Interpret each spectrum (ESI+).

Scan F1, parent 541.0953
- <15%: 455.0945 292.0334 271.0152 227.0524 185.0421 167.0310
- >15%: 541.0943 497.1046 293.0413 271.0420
C24H22NaO13+; most likely C24H22O13 as [M+Na]+. No structure assigned. Likely class: Flavonoids. Confidence 0.99. RT 5.4 min.
Annotated peaks: 541.0943 C24H22NaO13+ precursor | 497.1046 C23H22NaO11+ (loss of CO2) | 455.0945 C21H20NaO10+ (loss of C3H2O3) | 271.0420 C9H12NaO8+ | 227.0524 C8H12NaO6+ | 185.0421 C6H10NaO5+ | 167.0310 C6H8NaO4+
Possible structures for C24H22O13 [M+Na]+ (probability): O=C(O)CC(=O)OCC1OC(Oc2c(-c3ccccc3)oc3cc(O)cc(O)c3c2=O)C(O)C(O)C1O (in silico): 13% | other: 87%

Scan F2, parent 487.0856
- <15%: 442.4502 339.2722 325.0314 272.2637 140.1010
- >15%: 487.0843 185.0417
Tentative composition C21H20NaO12+. Confidence 0.69. RT 5.1 min.
Annotated peaks: 487.0843 C21H20NaO12+ precursor | 325.0314 C15H10NaO7+ | 185.0417 C6H10NaO5+
Possible structures for C21H20O12 [M+Na]+ (probability): Hyperoside, O=c1c(OC2OC(CO)C(O)C(O)C2O)c(-c2ccc(O)c(O)c2)oc2cc(O)cc(O)c12: 33% | Isoquercitroside, O=c1c(OC2OC(C(O)CO)C(O)C2O)c(-c2ccc(O)c(O)c2)oc2cc(O)cc(O)c12: 3% | other: 64%

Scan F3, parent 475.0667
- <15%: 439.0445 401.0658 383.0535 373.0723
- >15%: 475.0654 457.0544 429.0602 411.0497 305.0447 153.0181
C25H15O10+; most likely C25H14O10 as [M+H]+. No structure assigned. Confidence 0.86. RT 5.1 min.
Annotated peaks: 475.0654 C25H15O10+ precursor | 429.0602 C24H13O8+ (loss of CH2O2) | 401.0658 C23H13O7+ (loss of C2H2O3) | 373.0723 C22H13O6+ | 153.0181 C7H5O4+

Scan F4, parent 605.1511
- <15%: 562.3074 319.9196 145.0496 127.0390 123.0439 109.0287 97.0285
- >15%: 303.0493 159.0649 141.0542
Tentative composition C28H29O15+. Confidence 0.83. RT 5.3 min.
Annotated peaks: 303.0493 C15H11O7+ | 159.0649 C7H11O4+ | 141.0542 C7H9O3+ | 127.0390 C6H7O3+ | 123.0439 C7H7O2+ | 109.0287 C6H5O2+

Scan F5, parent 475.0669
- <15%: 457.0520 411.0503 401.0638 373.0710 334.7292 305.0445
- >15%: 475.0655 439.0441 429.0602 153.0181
C25H15O10+; most likely C25H14O10 as [M+H]+. No structure assigned. Confidence 0.85. RT 5.1 min.
Annotated peaks: 475.0655 C25H15O10+ precursor | 429.0602 C24H13O8+ (loss of CH2O2) | 373.0710 C22H13O6+ | 153.0181 C7H5O4+

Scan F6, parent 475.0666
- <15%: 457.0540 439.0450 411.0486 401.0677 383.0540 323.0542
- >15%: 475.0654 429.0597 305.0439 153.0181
C25H15O10+; most likely C25H14O10 as [M+H]+. No structure assigned. Confidence 0.86. RT 5.0 min.
Annotated peaks: 475.0654 C25H15O10+ precursor | 429.0597 C24H13O8+ (loss of CH2O2) | 153.0181 C7H5O4+

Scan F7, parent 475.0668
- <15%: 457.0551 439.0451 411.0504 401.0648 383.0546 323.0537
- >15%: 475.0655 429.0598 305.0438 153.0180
C25H15O10+; most likely C25H14O10 as [M+H]+. No structure assigned. Confidence 0.86. RT 5.0 min.
Annotated peaks: 475.0655 C25H15O10+ precursor | 457.0551 C25H13O9+ (loss of H2O) | 429.0598 C24H13O8+ (loss of CH2O2) | 153.0180 C7H5O4+

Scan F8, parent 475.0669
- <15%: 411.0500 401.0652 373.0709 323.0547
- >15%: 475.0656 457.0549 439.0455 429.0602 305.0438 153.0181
C25H15O10+; most likely C25H14O10 as [M+H]+. No structure assigned. Confidence 0.86. RT 5.1 min.
Annotated peaks: 475.0656 C25H15O10+ precursor | 457.0549 C25H13O9+ (loss of H2O) | 429.0602 C24H13O8+ (loss of CH2O2) | 401.0652 C23H13O7+ (loss of C2H2O3) | 373.0709 C22H13O6+ | 323.0547 C18H11O6+ | 153.0181 C7H5O4+

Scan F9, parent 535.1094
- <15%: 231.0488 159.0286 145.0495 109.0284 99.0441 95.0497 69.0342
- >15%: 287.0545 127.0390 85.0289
[M+H]+ of C24H22O14; probably UNII-Y21Y84KXUM, O=C(O)CC(=O)OCC1OC(Oc2c(-c3ccc(O)cc3)oc3cc(O)cc(O)c3c2=O)C(O)C(O)C1O or a near isomer. Likely class: Flavonoids. Confidence 0.75. RT 5.2 min.
Annotated peaks: 287.0545 C15H11O6+ | 145.0495 C6H9O4+ | 127.0390 C6H7O3+ | 109.0284 C6H5O2+ | 85.0289 C4H5O2+ | 69.0342 C4H5O+
Possible structures for C24H22O14 [M+H]+ (probability): UNII-Y21Y84KXUM, O=C(O)CC(=O)OCC1OC(Oc2c(-c3ccc(O)cc3)oc3cc(O)cc(O)c3c2=O)C(O)C(O)C1O: 75% | other: 25%

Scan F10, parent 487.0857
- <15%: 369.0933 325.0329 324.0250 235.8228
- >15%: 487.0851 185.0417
Tentatively Hyperoside, O=c1c(OC2OC(CO)C(O)C(O)C2O)c(-c2ccc(O)c(O)c2)oc2cc(O)cc(O)c12 or a related isomer (C21H20O12, [M+Na]+). Likely class: Flavonoids. Confidence 0.65. RT 5.1 min.
Annotated peaks: 487.0851 C21H20NaO12+ precursor | 325.0329 C15H10NaO7+ | 324.0250 C15H9NaO7+• | 185.0417 C6H10NaO5+
Possible structures for C21H20O12 [M+Na]+ (probability): Hyperoside, O=c1c(OC2OC(CO)C(O)C(O)C2O)c(-c2ccc(O)c(O)c2)oc2cc(O)cc(O)c12: 65% | Isoquercitroside, O=c1c(OC2OC(C(O)CO)C(O)C2O)c(-c2ccc(O)c(O)c2)oc2cc(O)cc(O)c12: 8% | other: 27%

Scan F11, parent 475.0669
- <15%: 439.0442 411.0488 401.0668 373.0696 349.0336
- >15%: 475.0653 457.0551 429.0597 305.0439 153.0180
C25H15O10+; most likely C25H14O10 as [M+H]+. No structure assigned. Confidence 0.86. RT 5.1 min.
Annotated peaks: 475.0653 C25H15O10+ precursor | 457.0551 C25H13O9+ (loss of H2O) | 401.0668 C23H13O7+ (loss of C2H2O3) | 153.0180 C7H5O4+

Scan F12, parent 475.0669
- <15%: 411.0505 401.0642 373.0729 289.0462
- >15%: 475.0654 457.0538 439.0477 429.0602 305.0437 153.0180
C25H15O10+; most likely C25H14O10 as [M+H]+. No structure assigned. Confidence 0.85. RT 5.2 min.
Annotated peaks: 475.0654 C25H15O10+ precursor | 429.0602 C24H13O8+ (loss of CH2O2) | 153.0180 C7H5O4+

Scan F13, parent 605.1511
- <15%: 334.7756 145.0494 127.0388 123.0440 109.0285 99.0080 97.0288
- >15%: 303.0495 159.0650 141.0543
C28H29O15+; most likely C28H28O15 as [M+H]+. No structure assigned. Confidence 0.78. RT 5.3 min.
Annotated peaks: 303.0495 C15H11O7+ | 159.0650 C7H11O4+ | 141.0543 C7H9O3+ | 127.0388 C6H7O3+ | 123.0440 C7H7O2+ | 109.0285 C6H5O2+ | 99.0080 C4H3O3+ | 97.0288 C5H5O2+

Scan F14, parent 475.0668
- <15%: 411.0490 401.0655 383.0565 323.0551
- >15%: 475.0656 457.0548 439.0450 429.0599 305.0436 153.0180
C25H15O10+; most likely C25H14O10 as [M+H]+. No structure assigned. Confidence 0.86. RT 5.1 min.
Annotated peaks: 475.0656 C25H15O10+ precursor | 457.0548 C25H13O9+ (loss of H2O) | 429.0599 C24H13O8+ (loss of CH2O2) | 401.0655 C23H13O7+ (loss of C2H2O3) | 323.0551 C18H11O6+ | 153.0180 C7H5O4+

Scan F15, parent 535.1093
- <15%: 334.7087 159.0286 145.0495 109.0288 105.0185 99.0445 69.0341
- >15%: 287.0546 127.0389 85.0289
[M+H]+ of C24H22O14; probably UNII-Y21Y84KXUM, O=C(O)CC(=O)OCC1OC(Oc2c(-c3ccc(O)cc3)oc3cc(O)cc(O)c3c2=O)C(O)C(O)C1O or a near isomer. Confidence 0.75. RT 5.1 min.
Annotated peaks: 287.0546 C15H11O6+ | 159.0286 C6H7O5+ | 145.0495 C6H9O4+ | 127.0389 C6H7O3+ | 109.0288 C6H5O2+ | 105.0185 C3H5O4+ | 99.0445 C5H7O2+ | 85.0289 C4H5O2+ | 69.0341 C4H5O+
Possible structures for C24H22O14 [M+H]+ (probability): UNII-Y21Y84KXUM, O=C(O)CC(=O)OCC1OC(Oc2c(-c3ccc(O)cc3)oc3cc(O)cc(O)c3c2=O)C(O)C(O)C1O: 75% | other: 25%

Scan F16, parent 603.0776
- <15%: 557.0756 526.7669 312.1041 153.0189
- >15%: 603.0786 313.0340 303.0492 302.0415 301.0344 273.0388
The ion is C30H19O14+. Likely class: Flavonoids. Confidence 0.99. RT 5.5 min.
Annotated peaks: 603.0786 C30H19O14+ precursor | 313.0340 C16H9O7+ | 302.0415 C15H10O7+• | 301.0344 C15H9O7+ | 273.0388 C14H9O6+ | 153.0189 C7H5O4+

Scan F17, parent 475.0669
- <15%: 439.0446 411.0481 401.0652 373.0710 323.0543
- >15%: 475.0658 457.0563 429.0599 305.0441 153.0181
C25H15O10+; most likely C25H14O10 as [M+H]+. No structure assigned. Confidence 0.86. RT 5.1 min.
Annotated peaks: 475.0658 C25H15O10+ precursor | 457.0563 C25H13O9+ (loss of H2O) | 429.0599 C24H13O8+ (loss of CH2O2) | 401.0652 C23H13O7+ (loss of C2H2O3) | 373.0710 C22H13O6+ | 153.0181 C7H5O4+

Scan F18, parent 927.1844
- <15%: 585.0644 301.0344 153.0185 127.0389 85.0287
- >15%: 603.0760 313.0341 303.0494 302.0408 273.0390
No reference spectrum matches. Formula: undetermined. Fragments with one fitting formula: 127.0389 C6H7O3+, 85.0287 C4H5O2+. RT 5.0 min.

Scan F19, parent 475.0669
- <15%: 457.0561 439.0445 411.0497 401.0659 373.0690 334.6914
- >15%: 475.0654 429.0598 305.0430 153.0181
C25H15O10+; most likely C25H14O10 as [M+H]+. No structure assigned. Confidence 0.83. RT 5.2 min.
Annotated peaks: 475.0654 C25H15O10+ precursor | 457.0561 C25H13O9+ (loss of H2O) | 429.0598 C24H13O8+ (loss of CH2O2) | 401.0659 C23H13O7+ (loss of C2H2O3) | 153.0181 C7H5O4+

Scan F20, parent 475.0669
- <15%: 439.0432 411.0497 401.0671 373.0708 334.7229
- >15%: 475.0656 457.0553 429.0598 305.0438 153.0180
C25H15O10+; most likely C25H14O10 as [M+H]+. No structure assigned. Confidence 0.86. RT 5.1 min.
Annotated peaks: 475.0656 C25H15O10+ precursor | 457.0553 C25H13O9+ (loss of H2O) | 429.0598 C24H13O8+ (loss of CH2O2) | 401.0671 C23H13O7+ (loss of C2H2O3) | 373.0708 C22H13O6+ | 153.0180 C7H5O4+

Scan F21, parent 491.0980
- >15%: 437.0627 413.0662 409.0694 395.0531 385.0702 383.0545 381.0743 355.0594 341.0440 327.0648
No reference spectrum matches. Formula: undetermined. RT 5.6 min.

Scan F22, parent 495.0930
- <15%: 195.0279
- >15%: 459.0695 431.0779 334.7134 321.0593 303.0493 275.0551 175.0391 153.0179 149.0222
Tentative composition C25H19O11+. Confidence 0.51. RT 5.1 min.
Annotated peaks: 431.0779 C24H15O8+ (loss of CH2O2 + H2O) | 303.0493 C15H11O7+ | 275.0551 C14H11O6+ | 175.0391 C10H7O3+ | 153.0179 C7H5O4+

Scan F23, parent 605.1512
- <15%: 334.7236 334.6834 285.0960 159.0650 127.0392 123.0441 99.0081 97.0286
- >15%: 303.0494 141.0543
C28H29O15+; most likely C28H28O15 as [M+H]+. No structure assigned. Confidence 0.78. RT 5.4 min.
Annotated peaks: 303.0494 C15H11O7+ | 159.0650 C7H11O4+ | 141.0543 C7H9O3+ | 127.0392 C6H7O3+ | 123.0441 C7H7O2+ | 99.0081 C4H3O3+ | 97.0286 C5H5O2+

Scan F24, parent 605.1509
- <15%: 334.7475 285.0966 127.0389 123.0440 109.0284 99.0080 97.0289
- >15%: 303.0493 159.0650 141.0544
Tentative composition C28H29O15+. Confidence 0.83. RT 5.4 min.
Annotated peaks: 303.0493 C15H11O7+ | 285.0966 C13H17O7+ | 159.0650 C7H11O4+ | 141.0544 C7H9O3+ | 127.0389 C6H7O3+ | 123.0440 C7H7O2+ | 99.0080 C4H3O3+ | 97.0289 C5H5O2+

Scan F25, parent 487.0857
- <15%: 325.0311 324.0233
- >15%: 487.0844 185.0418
Tentatively Hyperoside, O=c1c(OC2OC(CO)C(O)C(O)C2O)c(-c2ccc(O)c(O)c2)oc2cc(O)cc(O)c12 or a related isomer (C21H20O12, [M+Na]+). Likely class: Flavonoids. Confidence 0.65. RT 5.0 min.
Annotated peaks: 487.0844 C21H20NaO12+ precursor | 185.0418 C6H10NaO5+
Possible structures for C21H20O12 [M+Na]+ (probability): Hyperoside, O=c1c(OC2OC(CO)C(O)C(O)C2O)c(-c2ccc(O)c(O)c2)oc2cc(O)cc(O)c12: 65% | Isoquercitroside, O=c1c(OC2OC(C(O)CO)C(O)C2O)c(-c2ccc(O)c(O)c2)oc2cc(O)cc(O)c12: 8% | other: 27%

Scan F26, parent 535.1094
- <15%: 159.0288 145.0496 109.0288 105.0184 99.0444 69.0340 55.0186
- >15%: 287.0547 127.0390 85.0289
[M+H]+ of C24H22O14; probably UNII-Y21Y84KXUM, O=C(O)CC(=O)OCC1OC(Oc2c(-c3ccc(O)cc3)oc3cc(O)cc(O)c3c2=O)C(O)C(O)C1O or a near isomer. Likely class: Flavonoids. Confidence 0.76. RT 5.1 min.
Annotated peaks: 287.0547 C15H11O6+ | 159.0288 C6H7O5+ | 145.0496 C6H9O4+ | 127.0390 C6H7O3+ | 109.0288 C6H5O2+ | 105.0184 C3H5O4+ | 99.0444 C5H7O2+ | 85.0289 C4H5O2+ | 69.0340 C4H5O+
Possible structures for C24H22O14 [M+H]+ (probability): UNII-Y21Y84KXUM, O=C(O)CC(=O)OCC1OC(Oc2c(-c3ccc(O)cc3)oc3cc(O)cc(O)c3c2=O)C(O)C(O)C1O: 76% | other: 24%

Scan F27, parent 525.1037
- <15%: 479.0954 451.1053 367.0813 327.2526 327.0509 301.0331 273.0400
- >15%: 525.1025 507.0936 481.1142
Tentative composition C26H21O12+. Confidence 0.70. RT 5.2 min.
Annotated peaks: 525.1025 C26H21O12+ precursor | 507.0936 C26H19O11+ (loss of H2O) | 481.1142 C25H21O10+ (loss of CO2) | 367.0813 C20H15O7+ | 327.0509 C17H11O7+ | 273.0400 C14H9O6+
Possible structures for C26H20O12 [M+H]+ (probability): COc1cc(C2Oc3cc4oc(-c5ccc(O)c(O)c5)cc(=O)c4c(O)c3OC2C(=O)O)cc(OC)c1O (in silico): 11% | COc1cc(C2Oc3cc(O)c4c(=O)cc(-c5ccc(O)c(O)c5)oc4c3OC2C(=O)O)cc(OC)c1O (in silico): 5% | other: 84%

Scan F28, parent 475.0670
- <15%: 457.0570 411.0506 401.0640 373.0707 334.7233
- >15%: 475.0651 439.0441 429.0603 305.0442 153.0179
C25H15O10+; most likely C25H14O10 as [M+H]+. No structure assigned. Confidence 0.85. RT 5.1 min.
Annotated peaks: 475.0651 C25H15O10+ precursor | 457.0570 C25H13O9+ (loss of H2O) | 429.0603 C24H13O8+ (loss of CH2O2) | 373.0707 C22H13O6+ | 153.0179 C7H5O4+

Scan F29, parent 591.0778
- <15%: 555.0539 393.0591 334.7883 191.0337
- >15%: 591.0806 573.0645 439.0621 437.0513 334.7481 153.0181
Tentative composition C29H19O14+. A better scan would help confirm this. Confidence 0.71. RT 5.4 min.
Annotated peaks: 591.0806 C29H19O14+ precursor | 437.0513 C22H13O10+ | 191.0337 C10H7O4+ | 153.0181 C7H5O4+

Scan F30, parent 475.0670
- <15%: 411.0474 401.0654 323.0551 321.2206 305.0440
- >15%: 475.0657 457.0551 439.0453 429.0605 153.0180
C25H15O10+; most likely C25H14O10 as [M+H]+. No structure assigned. Confidence 0.85. RT 5.1 min.
Annotated peaks: 475.0657 C25H15O10+ precursor | 457.0551 C25H13O9+ (loss of H2O) | 429.0605 C24H13O8+ (loss of CH2O2) | 401.0654 C23H13O7+ (loss of C2H2O3) | 323.0551 C18H11O6+ | 153.0180 C7H5O4+

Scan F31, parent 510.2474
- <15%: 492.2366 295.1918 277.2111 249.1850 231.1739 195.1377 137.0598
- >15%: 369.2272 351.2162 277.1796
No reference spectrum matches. Formula: undetermined. RT 5.5 min.

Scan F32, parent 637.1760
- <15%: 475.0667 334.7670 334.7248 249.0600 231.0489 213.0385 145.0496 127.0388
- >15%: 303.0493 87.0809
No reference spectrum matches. Formula: undetermined. Fragments with one fitting formula: 127.0388 C6H7O3+, 87.0809 C5H11O+. RT 5.4 min.

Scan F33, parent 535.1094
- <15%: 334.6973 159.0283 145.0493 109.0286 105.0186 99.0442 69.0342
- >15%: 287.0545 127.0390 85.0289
[M+H]+ of C24H22O14; probably UNII-Y21Y84KXUM, O=C(O)CC(=O)OCC1OC(Oc2c(-c3ccc(O)cc3)oc3cc(O)cc(O)c3c2=O)C(O)C(O)C1O or a near isomer. Confidence 0.75. RT 5.1 min.
Annotated peaks: 287.0545 C15H11O6+ | 159.0283 C6H7O5+ | 145.0493 C6H9O4+ | 127.0390 C6H7O3+ | 109.0286 C6H5O2+ | 105.0186 C3H5O4+ | 99.0442 C5H7O2+ | 85.0289 C4H5O2+
Possible structures for C24H22O14 [M+H]+ (probability): UNII-Y21Y84KXUM, O=C(O)CC(=O)OCC1OC(Oc2c(-c3ccc(O)cc3)oc3cc(O)cc(O)c3c2=O)C(O)C(O)C1O: 75% | other: 25%

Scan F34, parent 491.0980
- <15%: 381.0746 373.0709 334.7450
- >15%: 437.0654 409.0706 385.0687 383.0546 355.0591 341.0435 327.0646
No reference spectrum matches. Tentative formulas, best first: C27H15N4O6+ (score 0.09, explains 88%). RT 5.5 min.

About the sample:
Organism: Cypripedium reginae
MS platform: Orbitrap Fusion
This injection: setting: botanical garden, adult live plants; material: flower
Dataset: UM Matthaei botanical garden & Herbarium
